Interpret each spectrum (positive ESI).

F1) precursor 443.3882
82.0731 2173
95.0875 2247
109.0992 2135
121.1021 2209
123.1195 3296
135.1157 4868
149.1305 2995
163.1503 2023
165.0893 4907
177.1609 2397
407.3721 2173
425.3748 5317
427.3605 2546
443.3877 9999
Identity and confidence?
Composition C30H51O2+; not identified further. tR 10.9 min.

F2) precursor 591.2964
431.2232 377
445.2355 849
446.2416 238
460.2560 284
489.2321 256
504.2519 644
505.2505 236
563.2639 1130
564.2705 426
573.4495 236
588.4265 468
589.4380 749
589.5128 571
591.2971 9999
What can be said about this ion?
Neutral losses: C2H4 to 563.2639, C6H10O4 to 445.2355. tR 10.7 min.

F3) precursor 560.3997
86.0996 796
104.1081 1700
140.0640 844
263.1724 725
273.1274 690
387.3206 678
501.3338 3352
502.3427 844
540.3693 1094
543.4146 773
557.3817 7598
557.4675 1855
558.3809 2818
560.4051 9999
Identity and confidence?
Best ion formula, uncertain: C28H60NNaO6P+. A better scan would help confirm this. tR 9.7 min.

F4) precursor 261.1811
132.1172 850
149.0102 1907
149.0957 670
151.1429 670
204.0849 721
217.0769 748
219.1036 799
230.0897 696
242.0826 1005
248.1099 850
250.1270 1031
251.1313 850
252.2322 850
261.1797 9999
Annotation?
Unassigned. tR 6.1 min.

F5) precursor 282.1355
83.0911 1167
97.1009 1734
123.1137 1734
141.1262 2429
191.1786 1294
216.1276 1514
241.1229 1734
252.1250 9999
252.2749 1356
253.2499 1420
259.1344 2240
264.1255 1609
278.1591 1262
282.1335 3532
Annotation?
Neutral losses: H2O to 264.1255, CH2O to 252.1250. Low-mass fragments fit 97.1009 C7H13+. Formula candidates: C14H21ClN3O+ 0.18. tR 8.7 min.

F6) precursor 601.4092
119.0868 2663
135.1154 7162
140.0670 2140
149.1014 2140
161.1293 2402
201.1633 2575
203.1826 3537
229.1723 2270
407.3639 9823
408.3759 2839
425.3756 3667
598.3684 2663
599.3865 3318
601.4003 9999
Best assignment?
Neutral losses: C6H8O6 to 425.3756. tR 9.0 min.

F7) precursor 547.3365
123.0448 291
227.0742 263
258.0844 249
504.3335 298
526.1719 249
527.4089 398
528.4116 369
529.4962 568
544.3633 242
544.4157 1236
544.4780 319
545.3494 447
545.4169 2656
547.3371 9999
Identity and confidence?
Neutral losses: HNCO to 504.3335. tR 11.3 min.

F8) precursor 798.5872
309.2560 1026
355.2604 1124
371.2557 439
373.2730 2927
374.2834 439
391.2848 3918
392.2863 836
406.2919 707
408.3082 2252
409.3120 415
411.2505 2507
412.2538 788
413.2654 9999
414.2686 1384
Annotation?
Best ion formula, uncertain: C48H80NO8+. This ion alone may not settle the call. tR 6.3 min.
Peak formulas, by exact mass: 413.2654 C26H37O4+ | 411.2505 C26H35O4+ | 408.3082 C24H42NO4+ | 406.2919 C24H40NO4+ | 391.2848 C24H39O4+ | 374.2834 C27H36N+ | 373.2730 C24H37O3+ | 371.2557 C24H35O3+ | 355.2604 C24H35O2+ | 309.2560 C23H33+

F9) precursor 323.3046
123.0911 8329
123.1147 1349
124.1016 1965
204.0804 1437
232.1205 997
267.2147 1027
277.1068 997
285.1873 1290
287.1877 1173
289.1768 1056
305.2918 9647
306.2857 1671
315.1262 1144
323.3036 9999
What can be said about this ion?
Best ion formula, uncertain: C20H39N2O+. tR 7.4 min.
Peak formulas, by exact mass: 323.3036 C20H39N2O+ (precursor) | 305.2918 C20H37N2+ (loss of H2O) | 123.0911 C7H11N2+

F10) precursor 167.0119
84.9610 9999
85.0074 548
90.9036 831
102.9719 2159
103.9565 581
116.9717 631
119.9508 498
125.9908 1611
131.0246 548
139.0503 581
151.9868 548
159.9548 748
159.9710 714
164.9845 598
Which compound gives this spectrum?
Likely inorganic or metal-containing ion. A better scan would help confirm this. tR 15.0 min.

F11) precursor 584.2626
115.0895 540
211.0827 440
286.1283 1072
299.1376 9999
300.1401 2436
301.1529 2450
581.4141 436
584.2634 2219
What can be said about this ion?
Formula candidates: C35H38NO7+ 0.13. tR 11.3 min.

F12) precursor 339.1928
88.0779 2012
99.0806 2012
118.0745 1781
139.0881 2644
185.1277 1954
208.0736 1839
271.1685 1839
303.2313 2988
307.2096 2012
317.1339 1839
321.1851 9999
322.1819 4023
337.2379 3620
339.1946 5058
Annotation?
Best ion formula, uncertain: C20H28NaO3+. A better scan would help confirm this. Some main peaks are unassigned, so the spectrum may be mixed. tR 7.0 min.

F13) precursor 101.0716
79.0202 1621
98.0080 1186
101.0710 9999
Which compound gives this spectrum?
Best ion formula, uncertain: C4H9N2O+. A better scan would help confirm this. tR 10.8 min.

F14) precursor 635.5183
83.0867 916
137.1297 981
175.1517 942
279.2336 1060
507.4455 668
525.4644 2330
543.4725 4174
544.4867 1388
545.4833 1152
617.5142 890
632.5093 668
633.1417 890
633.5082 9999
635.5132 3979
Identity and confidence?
Best ion formula, uncertain: C39H71O6+. A better scan would help confirm this. tR 12.8 min.

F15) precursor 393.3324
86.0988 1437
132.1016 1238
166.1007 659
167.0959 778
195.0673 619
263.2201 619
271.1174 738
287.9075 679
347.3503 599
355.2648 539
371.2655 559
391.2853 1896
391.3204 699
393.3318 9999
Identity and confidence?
Best ion formula, uncertain: C25H45O3+. A better scan would help confirm this. tR 9.8 min.

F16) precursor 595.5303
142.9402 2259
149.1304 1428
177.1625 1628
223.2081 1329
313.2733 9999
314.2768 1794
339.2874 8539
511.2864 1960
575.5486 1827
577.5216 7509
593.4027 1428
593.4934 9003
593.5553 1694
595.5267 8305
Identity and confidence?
Best ion formula, uncertain: C37H71O5+. tR 13.3 min.

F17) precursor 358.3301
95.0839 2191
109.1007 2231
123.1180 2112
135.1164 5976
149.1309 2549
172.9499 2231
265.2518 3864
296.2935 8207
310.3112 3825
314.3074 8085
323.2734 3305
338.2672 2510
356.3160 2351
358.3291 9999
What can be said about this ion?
Best ion formula, uncertain: C21H44NO3+. tR 7.8 min.

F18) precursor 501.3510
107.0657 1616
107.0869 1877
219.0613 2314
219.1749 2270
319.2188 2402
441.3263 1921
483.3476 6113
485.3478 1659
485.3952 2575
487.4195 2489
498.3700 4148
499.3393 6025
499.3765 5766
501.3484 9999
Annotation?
Neutral losses: C2H4O2 to 441.3263. Low-mass fragments fit 107.0869 C8H11+. tR 10.7 min.

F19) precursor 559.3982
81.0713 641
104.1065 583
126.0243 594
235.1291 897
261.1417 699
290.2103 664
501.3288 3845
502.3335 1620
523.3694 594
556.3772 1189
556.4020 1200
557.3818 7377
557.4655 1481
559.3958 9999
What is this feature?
Low-mass fragments fit 104.1065 C5H14NO+, 81.0713 C6H9+. tR 9.7 min.

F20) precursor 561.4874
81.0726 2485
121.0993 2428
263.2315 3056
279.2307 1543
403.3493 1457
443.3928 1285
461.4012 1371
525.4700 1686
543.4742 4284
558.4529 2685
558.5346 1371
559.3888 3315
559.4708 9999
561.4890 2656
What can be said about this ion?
Best ion formula, uncertain: C36H65O4+. tR 12.6 min.

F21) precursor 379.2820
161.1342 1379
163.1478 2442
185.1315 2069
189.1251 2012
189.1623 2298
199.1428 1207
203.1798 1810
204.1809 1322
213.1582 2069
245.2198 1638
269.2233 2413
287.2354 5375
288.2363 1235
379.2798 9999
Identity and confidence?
Best ion formula, uncertain: C23H39O4+. tR 7.8 min.

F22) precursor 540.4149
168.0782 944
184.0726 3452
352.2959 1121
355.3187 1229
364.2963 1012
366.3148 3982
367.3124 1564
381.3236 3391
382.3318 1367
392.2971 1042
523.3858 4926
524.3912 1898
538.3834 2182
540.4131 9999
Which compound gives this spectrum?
Neutral losses: NH3 to 523.3858. Formula candidates: C33H54N3O3+ 0.53. If C33H54N3O3+: assigned ions: 523.3858 C33H51N2O3+, 392.2971 C27H38NO+, 382.3318 C23H44NO3+, 381.3236 C26H41N2+, 367.3124 C25H39N2+, 366.3148 C26H40N+, 355.3187 C22H43O3+, 184.0726 C7H10N3O3+. tR 8.7 min.

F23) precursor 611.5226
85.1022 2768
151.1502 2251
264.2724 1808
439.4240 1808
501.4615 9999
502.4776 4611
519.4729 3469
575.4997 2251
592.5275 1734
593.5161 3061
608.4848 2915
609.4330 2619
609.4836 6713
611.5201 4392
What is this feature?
Neutral losses: H2O to 593.5161, 2 H2O to 575.4997. Low-mass fragments fit 85.1022 C6H13+. tR 12.9 min.

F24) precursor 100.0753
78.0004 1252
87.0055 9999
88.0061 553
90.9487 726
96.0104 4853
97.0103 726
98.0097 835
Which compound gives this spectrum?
Best ion formula, uncertain: C5H10NO+. Some main peaks are unassigned, so the spectrum may be mixed. tR 15.0 min.

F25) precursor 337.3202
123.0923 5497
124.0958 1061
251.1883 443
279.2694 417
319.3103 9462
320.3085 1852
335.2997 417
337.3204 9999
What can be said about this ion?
Best ion formula, uncertain: C21H41N2O+. tR 7.9 min.
Peak formulas, by exact mass: 337.3204 C21H41N2O+ (precursor) | 319.3103 C21H39N2+ (loss of H2O) | 279.2694 C19H35O+ (loss of C2H6N2) | 123.0923 C7H11N2+

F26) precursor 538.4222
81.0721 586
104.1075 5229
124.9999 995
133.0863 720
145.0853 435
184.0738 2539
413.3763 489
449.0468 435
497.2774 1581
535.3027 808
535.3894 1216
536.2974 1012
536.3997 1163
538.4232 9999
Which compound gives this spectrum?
Tentatively the lipid LPC O-20:0 (C28H60NO6P, [M+H]+). tR 9.6 min.
Peak formulas, by exact mass: 538.4232 C28H61NO6P+ (precursor) | 145.0853 C7H13O3+ | 124.9999 C2H6O4P+ | 104.1075 C5H14NO+

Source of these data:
Species: Mus musculus
Acquired on: maXis
Preparation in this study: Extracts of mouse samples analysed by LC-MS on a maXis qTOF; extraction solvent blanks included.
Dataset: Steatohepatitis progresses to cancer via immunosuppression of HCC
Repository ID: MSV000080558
